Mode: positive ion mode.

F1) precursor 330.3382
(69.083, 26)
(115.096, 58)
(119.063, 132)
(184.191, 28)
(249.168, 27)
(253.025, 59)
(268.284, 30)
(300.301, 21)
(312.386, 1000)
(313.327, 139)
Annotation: Best ion formula, uncertain: C20H44NO2+. This scan alone may not settle the call. Some main peaks are unassigned, so the spectrum may be mixed. Eluted at 24.1 min.

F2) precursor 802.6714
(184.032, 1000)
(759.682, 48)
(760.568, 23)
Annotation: Tentatively the lipid PC O-38:1 (C46H92NO7P, [M+H]+). Eluted at 24.2 min.

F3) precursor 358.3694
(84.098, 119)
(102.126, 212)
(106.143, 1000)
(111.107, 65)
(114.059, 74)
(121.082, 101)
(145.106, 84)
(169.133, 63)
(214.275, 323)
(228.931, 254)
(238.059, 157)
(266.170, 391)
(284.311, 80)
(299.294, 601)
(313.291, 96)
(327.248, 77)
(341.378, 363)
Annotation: Best ion formula, uncertain: C22H48NO2+. Eluted at 24.2 min.

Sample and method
Organism: Homo sapiens
Instrument: LTQ Orbitrap Velos
Preparation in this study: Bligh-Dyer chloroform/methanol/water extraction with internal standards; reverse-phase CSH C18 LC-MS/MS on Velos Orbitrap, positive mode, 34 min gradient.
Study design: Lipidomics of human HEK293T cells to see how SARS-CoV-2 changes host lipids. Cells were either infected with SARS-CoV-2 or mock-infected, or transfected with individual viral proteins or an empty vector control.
This injection: time: 48 h; material: cells; treatment: viral protein NSP6 plasmid; strain: HEK293T
Study: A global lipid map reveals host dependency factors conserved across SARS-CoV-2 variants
